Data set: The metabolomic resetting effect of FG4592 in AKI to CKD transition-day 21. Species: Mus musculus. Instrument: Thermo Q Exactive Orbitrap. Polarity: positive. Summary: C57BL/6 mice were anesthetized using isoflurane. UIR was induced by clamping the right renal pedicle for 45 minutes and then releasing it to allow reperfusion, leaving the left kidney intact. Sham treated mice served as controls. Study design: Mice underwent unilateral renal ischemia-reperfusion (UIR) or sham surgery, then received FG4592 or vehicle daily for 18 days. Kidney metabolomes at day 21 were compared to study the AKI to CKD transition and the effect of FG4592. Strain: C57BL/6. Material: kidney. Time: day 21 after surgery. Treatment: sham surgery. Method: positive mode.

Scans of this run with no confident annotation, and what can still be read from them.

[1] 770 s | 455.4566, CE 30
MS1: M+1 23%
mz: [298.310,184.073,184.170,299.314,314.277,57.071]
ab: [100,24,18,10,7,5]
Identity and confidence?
Ranked ion formulas (unconfirmed): C28H59N2O2+ (score 0.44, explains 52%).

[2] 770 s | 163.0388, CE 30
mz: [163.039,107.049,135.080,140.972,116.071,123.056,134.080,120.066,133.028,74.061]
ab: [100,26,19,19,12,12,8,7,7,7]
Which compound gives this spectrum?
Small ions: 116.071 C5H10NO2+, 107.049 C7H7O+, 74.061 C3H8NO+. The spectrum may be mixed.

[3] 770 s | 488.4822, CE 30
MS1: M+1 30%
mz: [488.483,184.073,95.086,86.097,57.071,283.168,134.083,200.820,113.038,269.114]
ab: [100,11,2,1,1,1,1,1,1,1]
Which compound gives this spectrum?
Small ions: 95.086 C7H11+, 86.097 C5H12N+, 57.071 C4H9+.

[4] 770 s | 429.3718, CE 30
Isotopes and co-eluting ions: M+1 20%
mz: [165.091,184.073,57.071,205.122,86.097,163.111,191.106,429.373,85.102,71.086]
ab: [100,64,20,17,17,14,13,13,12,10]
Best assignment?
Small ions: 86.097 C5H12N+, 85.102 C6H13+.

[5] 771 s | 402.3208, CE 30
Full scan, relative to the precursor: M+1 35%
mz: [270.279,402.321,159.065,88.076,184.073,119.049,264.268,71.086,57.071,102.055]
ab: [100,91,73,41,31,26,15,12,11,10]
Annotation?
Precursor loses C5H8O4 to 270.279. Small ions: 102.055 C4H8NO2+, 88.076 C4H10NO+, 71.086 C5H11+. Ranked ion formulas (unconfirmed): C22H44NO5+ (score 0.87, explains 86%).

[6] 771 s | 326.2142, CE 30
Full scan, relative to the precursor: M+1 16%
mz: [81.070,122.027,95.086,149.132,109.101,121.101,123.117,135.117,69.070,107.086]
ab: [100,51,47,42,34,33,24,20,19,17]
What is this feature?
Peaks explained: 122.027 C3H8NO2S+, 81.070 C6H9+. [M+H]+ of C18H31NO2S, probably S-farnesylcysteine, CC(C)=CCCC(C)=CCCC(C)=CCSCC(N)C(=O)O. Class: Prenol lipids. (p = 0.70).
Possible structures for C18H31NO2S [M+H]+ (probability): 0.70 S-farnesylcysteine, CC(C)=CCCC(C)=CCCC(C)=CCSCC(N)C(=O)O | 0.08 CC(C)=CCCC(C)=CCCC(C)=CCNC(CS)C(=O)O | 0.22 not listed

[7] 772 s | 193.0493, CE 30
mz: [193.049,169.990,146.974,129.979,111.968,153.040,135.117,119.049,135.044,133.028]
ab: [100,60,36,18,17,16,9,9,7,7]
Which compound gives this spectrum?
Ion formula probably C10H9O4+. This spectrum alone may not be enough to confirm it. Much of the strong signal is not assigned to this ion. The spectrum may be mixed.

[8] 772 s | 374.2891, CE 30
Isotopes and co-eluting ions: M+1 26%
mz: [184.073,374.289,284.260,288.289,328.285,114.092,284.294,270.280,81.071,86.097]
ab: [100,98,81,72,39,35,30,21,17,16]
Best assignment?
Precursor loses CH2O2 to 328.285, C3H2O3 to 288.289. Small ions: 114.092 C6H12NO+, 86.097 C5H12N+, 81.071 C6H9+.

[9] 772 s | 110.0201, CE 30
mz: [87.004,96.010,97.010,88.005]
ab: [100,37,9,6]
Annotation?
Likely magnesium adduct ion: MgC2H4N3O+. (p = 0.92)

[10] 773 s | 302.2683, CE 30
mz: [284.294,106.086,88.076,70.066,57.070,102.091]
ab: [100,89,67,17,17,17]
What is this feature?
Ion C17H36NO3+, likely [M+H]+ of C17H35NO3; structure open. (p = 0.75) The spectrum may be mixed.

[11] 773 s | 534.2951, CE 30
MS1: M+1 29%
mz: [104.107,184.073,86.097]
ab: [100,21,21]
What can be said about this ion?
Assigned ions: 104.107 C5H14NO+, 86.097 C5H12N+. Probably LPC 16:0, C24H50NO7P, as [M+K]+. (p = 0.81)

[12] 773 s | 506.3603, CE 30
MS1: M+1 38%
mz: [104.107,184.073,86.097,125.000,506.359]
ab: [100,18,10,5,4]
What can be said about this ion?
Fragments: 184.073 C5H15NO4P+, 104.107 C5H14NO+, 86.097 C5H12N+. Probably LPC O-18:2, C26H52NO6P, as [M+H]+. (p = 0.78)

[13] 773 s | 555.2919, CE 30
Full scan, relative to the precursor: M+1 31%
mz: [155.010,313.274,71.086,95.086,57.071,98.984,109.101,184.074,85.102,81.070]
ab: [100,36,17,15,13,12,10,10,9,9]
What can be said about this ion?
Main product ions: 313.274 C19H37O3+, 155.010 C3H8O5P+, 71.086 C5H11+. Probably LPI 16:0, C25H49O12P, as [M+H-H2O]+. (p = 0.82)

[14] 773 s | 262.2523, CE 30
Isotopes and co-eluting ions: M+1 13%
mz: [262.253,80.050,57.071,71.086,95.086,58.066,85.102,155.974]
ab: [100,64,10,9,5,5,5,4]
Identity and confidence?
Assigned ions: 80.050 C5H6N+, 71.086 C5H11+, 57.071 C4H9+. [M]+ of C18H32N; a weak lead is 1-tridecylpyridin-1-ium, CCCCCCCCCCCCC[n+]1ccccc1 or something close to it. Class: Pyridines and derivatives. (p = 0.67).
Possible structures for C18H32N [M]+ (probability): 0.67 1-tridecylpyridin-1-ium, CCCCCCCCCCCCC[n+]1ccccc1 | 0.33 not listed

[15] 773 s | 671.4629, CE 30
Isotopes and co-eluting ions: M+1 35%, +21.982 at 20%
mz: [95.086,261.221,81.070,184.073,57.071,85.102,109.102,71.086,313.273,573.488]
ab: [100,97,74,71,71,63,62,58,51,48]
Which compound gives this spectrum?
Precursor loses H3PO4 to 573.488. Small ions: 109.102 C8H13+, 95.086 C7H11+, 85.102 C6H13+, 81.070 C6H9+, 71.086 C5H11+, 57.071 C4H9+.

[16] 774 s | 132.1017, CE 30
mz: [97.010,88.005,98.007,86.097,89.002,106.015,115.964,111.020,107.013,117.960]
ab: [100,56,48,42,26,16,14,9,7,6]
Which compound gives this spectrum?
Precursor loses CH2O2 to 86.097. Ion formula C6H14NO2+; adduct and structure open. Much of the strong signal is not assigned to this ion. The spectrum may be mixed.

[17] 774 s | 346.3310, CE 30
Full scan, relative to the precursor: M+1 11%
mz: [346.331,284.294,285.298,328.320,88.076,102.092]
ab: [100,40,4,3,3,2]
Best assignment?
Main product ions: 328.320 C20H42NO2+, 284.294 C18H38NO+. [M+H]+ of C20H43NO3; a weak lead is 2-[2-(2-hydroxyethoxy)ethyl-tetradecylamino]ethanol, CCCCCCCCCCCCCCN(CCO)CCOCCO or something close to it. Class: Organonitrogen compounds. (p = 0.65).
Possible structures for C20H43NO3 [M+H]+ (probability): 0.65 2-[2-(2-hydroxyethoxy)ethyl-tetradecylamino]ethanol, CCCCCCCCCCCCCCN(CCO)CCOCCO | 0.35 not listed

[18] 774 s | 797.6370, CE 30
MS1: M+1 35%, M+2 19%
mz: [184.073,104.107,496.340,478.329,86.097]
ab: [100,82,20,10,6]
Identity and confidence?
Small ions: 104.107 C5H14NO+, 86.097 C5H12N+. Possible markers: 104.107 (choline).

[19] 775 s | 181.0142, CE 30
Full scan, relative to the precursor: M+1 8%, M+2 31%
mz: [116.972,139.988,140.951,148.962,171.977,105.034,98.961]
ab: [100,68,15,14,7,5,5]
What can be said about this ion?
Reads as inorganic or metal-containing ion. (p = 0.80)

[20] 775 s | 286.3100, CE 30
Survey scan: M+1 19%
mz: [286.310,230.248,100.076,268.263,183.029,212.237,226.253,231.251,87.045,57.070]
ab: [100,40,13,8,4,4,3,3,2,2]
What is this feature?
Precursor loses C4H8 to 230.248. Ion formula probably C18H40NO+. This spectrum alone may not be enough to confirm it. (p = 0.82).
Possible structures for C18H40NO [M]+ (probability): 0.35 2-hydroxyethyl-dimethyl-tetradecylazanium, CCCCCCCCCCCCCC[N+](C)(C)CCO | 0.65 not listed

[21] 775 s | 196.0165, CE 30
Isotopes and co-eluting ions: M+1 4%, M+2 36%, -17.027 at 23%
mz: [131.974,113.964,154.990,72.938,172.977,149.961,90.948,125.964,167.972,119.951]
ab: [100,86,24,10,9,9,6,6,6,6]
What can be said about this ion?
Reads as inorganic or metal-containing ion. (p = 0.80)

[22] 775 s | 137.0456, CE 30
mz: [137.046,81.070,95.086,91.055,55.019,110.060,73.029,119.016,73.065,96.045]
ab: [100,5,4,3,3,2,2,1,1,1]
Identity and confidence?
Ion formula C5H5N4O+; adduct and structure open.

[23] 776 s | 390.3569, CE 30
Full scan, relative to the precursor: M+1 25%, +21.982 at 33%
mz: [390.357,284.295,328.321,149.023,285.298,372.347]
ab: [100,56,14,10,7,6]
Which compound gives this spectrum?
Precursor loses H2O to 372.347. Fragment formulas: 372.347 C22H46NO3+, 328.321 C20H42NO2+, 284.295 C18H38NO+. [M+H]+ of C22H47NO4; a weak lead is CCCCCCCCCCCCCCN(CCOCCO)CCOCCO or something close to it. (p = 0.53).
Possible structures for C22H47NO4 [M+H]+ (probability): 0.53 CCCCCCCCCCCCCCN(CCOCCO)CCOCCO | 0.47 not listed

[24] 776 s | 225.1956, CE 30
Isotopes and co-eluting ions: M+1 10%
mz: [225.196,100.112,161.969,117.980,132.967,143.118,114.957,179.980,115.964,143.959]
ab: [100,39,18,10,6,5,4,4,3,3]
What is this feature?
[M+H]+ of C13H24N2O; best candidate, uncertain: Dicyclohexylurea, O=C(NC1CCCCC1)NC1CCCCC1. (p = 0.65).
Possible structures for C13H24N2O [M+H]+ (probability): 0.65 Dicyclohexylurea, O=C(NC1CCCCC1)NC1CCCCC1 | 0.35 not listed

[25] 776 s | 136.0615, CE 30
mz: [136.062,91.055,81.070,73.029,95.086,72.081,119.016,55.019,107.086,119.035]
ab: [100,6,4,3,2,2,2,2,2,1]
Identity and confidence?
Precursor loses NH3 to 119.035. Ion formula probably C5H6N5+.

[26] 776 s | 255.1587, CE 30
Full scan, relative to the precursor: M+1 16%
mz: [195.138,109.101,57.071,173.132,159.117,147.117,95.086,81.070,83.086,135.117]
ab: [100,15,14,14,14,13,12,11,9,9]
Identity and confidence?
Precursor loses C2H4O2 to 195.138, C6H10O4 to 109.101. Ion C14H23O4+, likely [M+H]+ of C14H22O4; structure open. This scan alone may not settle the call. (p = 0.85)

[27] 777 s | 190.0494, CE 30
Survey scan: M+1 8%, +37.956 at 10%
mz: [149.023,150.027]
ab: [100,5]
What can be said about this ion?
Ion formula probably C10H8NO3+. (p = 0.57)

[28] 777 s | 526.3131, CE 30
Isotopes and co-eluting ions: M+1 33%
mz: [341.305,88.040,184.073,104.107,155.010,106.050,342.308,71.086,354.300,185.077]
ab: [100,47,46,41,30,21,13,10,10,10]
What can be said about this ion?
Tentatively the lipid LPS 18:0 (C24H48NO9P, [M+H]+). (p = 0.92)

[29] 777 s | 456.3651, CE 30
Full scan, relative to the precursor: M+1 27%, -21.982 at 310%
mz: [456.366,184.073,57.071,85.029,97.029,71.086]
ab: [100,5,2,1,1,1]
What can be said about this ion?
Small ions: 97.029 C5H5O2+, 85.029 C4H5O2+, 71.086 C5H11+.

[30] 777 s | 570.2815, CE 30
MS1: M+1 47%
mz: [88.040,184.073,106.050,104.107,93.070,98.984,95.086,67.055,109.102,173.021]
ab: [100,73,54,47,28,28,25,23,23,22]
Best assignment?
Fragments: 184.073 C5H15NO4P+, 106.050 C3H8NO3+, 104.107 C5H14NO+, 98.984 H4O4P+, 93.070 C7H9+, 88.040 C3H6NO2+. Tentatively the lipid LPS 22:6 (C28H44NO9P, [M+H]+). (p = 0.62)

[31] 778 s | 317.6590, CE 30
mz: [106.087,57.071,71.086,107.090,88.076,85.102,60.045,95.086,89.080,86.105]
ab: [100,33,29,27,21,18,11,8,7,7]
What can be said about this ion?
Small ions: 106.087 C4H12NO2+, 95.086 C7H11+, 88.076 C4H10NO+, 85.102 C6H13+, 71.086 C5H11+, 60.045 C2H6NO+. The spectrum may be mixed.

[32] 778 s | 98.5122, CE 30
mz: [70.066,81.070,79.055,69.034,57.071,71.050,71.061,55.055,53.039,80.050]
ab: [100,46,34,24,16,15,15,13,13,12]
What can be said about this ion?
Unassigned.

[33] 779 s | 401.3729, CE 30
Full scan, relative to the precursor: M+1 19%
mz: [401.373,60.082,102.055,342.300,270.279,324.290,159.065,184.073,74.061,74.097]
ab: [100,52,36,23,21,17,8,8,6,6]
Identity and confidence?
Precursor loses C3H9N to 342.300. Assigned ions: 342.300 C20H40NO3+, 102.055 C4H8NO2+, 60.082 C3H10N+. Ion formula probably C23H49N2O3+. (p = 0.81)

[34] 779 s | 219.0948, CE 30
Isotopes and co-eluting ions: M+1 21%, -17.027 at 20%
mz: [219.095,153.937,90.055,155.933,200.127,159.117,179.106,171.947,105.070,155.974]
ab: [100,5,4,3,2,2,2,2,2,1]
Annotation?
Small ions: 159.117 C12H15+, 105.070 C8H9+, 90.055 C3H8NO2+.
